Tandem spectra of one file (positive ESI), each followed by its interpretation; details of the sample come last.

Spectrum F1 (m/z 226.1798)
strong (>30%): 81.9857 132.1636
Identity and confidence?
The ion is C13H24NO2+. A better scan would help confirm this. Much of the strong signal is not assigned to this ion. tR 38 s. Energy setting: 50.

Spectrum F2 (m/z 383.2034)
strong (>30%): 383.2039 [precursor]
medium (5-30%): 327.1410 [C14H24NaO7+] 128.1429 280.1582 95.0856 [C7H11+]
Best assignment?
[M+Na]+ of C18H32O7; best candidate, uncertain: Tributyl citrate, CCCCOC(=O)CC(O)(CC(=O)OCCCC)C(=O)OCCCC. Estimated probability 0.54. tR 44 s. Energy setting: 50.
Candidates for C18H32O7 [M+Na]+, with the chance of each: Tributyl citrate, CCCCOC(=O)CC(O)(CC(=O)OCCCC)C(=O)OCCCC: 54%; not listed: 46%

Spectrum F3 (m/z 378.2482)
strong (>30%): 129.0186 [C5H5O4+] 57.0699 [C4H9+]
medium (5-30%): 230.5215 90.6934 108.9725 89.2010
Best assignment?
Ion formula probably C18H36NO7+. Estimated probability 0.60. tR 44 s. Energy setting: 50.
Candidates for C18H32O7 [M+NH4]+, with the chance of each: Tributyl citrate, CCCCOC(=O)CC(O)(CC(=O)OCCCC)C(=O)OCCCC: 30%; not listed: 70%

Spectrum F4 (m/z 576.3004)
strong (>30%): 111.0439 [C6H7O2+] 187.0962 [C9H15O4+] 83.0490 [C5H7O+] 101.0595 [C5H9O2+]
medium (5-30%): 373.1855 [C18H29O8+] 169.0856 [C9H13O3+] 559.2718 227.1286 129.0547 [C6H9O3+] 95.0854 [C7H11+] 345.4182
weak (<5%): 85.0284 [C4H5O2+] 241.9672 404.3917 350.8374 63.0295 182.0145
Best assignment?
Likely formula C27H42O12 ([M+NH4]+, ion C27H46NO12+). Estimated probability 0.89. tR 44 s. Energy setting: 50.

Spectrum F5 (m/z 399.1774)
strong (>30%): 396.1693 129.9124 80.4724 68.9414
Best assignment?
The ion is C18H32KO7+. This ion alone may not settle the call. Much of the strong signal is not assigned to this ion. tR 45 s. Energy setting: 50.

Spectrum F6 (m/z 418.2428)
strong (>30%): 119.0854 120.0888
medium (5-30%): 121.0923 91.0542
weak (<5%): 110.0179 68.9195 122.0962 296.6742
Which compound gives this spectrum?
No confident formula. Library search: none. tR 46 s. Energy setting: 50.

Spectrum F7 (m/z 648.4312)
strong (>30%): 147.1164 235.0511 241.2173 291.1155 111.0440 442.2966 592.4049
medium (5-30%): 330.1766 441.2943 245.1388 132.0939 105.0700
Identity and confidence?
No confident formula. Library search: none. The spectrum may be mixed. tR 47 s. Energy setting: 50.

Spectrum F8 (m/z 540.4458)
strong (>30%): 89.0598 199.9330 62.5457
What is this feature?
Ion formula probably C28H62NO8+. A better scan would help confirm this. Estimated probability 0.72. tR 47 s. Energy setting: 50.
Candidates for C28H58O8 [M+NH4]+, with the chance of each: CCCCCCCCCCCCCCOCCOCCOCCOCCOCCOCCOCCO: 17%; not listed: 83%

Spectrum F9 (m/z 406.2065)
strong (>30%): 111.0444 [C6H7O2+] 153.1893 187.0959 [C9H15O4+] 77.8992 51.9020
What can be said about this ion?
Ion formula probably C18H32NO9+. Estimated probability 0.51. tR 49 s. Energy setting: 50.

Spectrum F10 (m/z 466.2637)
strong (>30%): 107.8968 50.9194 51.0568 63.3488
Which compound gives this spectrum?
The ion is C21H40NO10+. A better scan would help confirm this. Much of the strong signal is not assigned to this ion. tR 52 s. Energy setting: 50.

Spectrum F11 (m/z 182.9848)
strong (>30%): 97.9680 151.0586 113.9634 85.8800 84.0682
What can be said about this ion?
Likely inorganic or metal-containing ion. Estimated probability 0.65. The spectrum may be mixed. tR 60 s. Energy setting: 50.

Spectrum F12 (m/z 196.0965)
strong (>30%): 45.0335 [C2H5O+] 45.1753 196.0987 [precursor] 96.7001 136.0756 [C8H10NO+]
Annotation?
The ion is C10H14NO3+. A better scan would help confirm this. Estimated probability 0.95. The spectrum may be mixed. tR 86 s. Energy setting: 50.

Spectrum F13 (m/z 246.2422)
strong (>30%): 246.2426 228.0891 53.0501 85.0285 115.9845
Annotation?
The ion is C14H32NO2+. A better scan would help confirm this. tR 94 s. Energy setting: 50.

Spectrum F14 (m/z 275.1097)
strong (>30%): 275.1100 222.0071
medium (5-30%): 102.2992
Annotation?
The ion is C10H20NaO7+. This ion alone may not settle the call. tR 133 s. Energy setting: 50.

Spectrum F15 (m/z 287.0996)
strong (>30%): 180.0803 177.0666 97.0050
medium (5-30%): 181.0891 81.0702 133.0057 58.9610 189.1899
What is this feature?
The ion is C13H16N2NaO4+. This ion alone may not settle the call. The spectrum may be mixed. tR 160 s. Energy setting: 50.

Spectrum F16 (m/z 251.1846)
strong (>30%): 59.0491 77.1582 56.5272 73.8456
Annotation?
The ion is C12H27O5+. A better scan would help confirm this. tR 193 s. Energy setting: 50.

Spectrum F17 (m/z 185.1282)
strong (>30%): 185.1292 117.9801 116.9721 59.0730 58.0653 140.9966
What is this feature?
Ion formula probably C9H17N2O2+. The spectrum may be mixed. tR 199 s. Energy setting: 50.

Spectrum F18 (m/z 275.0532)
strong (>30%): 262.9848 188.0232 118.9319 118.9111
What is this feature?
Likely inorganic or metal-containing ion. Estimated probability 0.65. tR 303 s. Energy setting: 50.

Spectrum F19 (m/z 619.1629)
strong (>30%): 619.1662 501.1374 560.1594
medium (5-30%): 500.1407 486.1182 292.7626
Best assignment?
Ion formula probably C27H32NaO15+. A better scan would help confirm this. Estimated probability 0.79. tR 304 s. Energy setting: 50.

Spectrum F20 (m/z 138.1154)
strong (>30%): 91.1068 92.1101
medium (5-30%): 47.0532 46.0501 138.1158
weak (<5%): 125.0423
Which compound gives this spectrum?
Losses from the precursor: CH2O2 to 92.1101, C3H9NO2 to 47.0532. No confident formula. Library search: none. tR 309 s. Energy setting: 50.

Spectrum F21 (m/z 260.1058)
strong (>30%): 60.0807 [C3H10N+]
medium (5-30%): 201.0335 [C7H9N2O3S+] 159.5766 109.5145 61.4354 200.6876 53.3528 69.1454
What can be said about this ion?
Ion formula probably C10H18N3O3S+. A better scan would help confirm this. Estimated probability 0.80. tR 314 s. Energy setting: 50.

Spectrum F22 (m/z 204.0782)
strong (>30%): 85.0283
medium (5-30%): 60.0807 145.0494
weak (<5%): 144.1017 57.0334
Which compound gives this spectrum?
Candidate ion formulas, none certain: C8H15NO3P+ (score 0.29, explains 86%). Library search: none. The spectrum may be mixed. tR 316 s. Energy setting: 50.

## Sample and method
Species: Homo sapiens (uninfected)
MS platform: Thermo Orbitrap Exploris 240
Time: 8 h
Health: uninfected
Dose: 41 µM
Material: red blood cells
Sample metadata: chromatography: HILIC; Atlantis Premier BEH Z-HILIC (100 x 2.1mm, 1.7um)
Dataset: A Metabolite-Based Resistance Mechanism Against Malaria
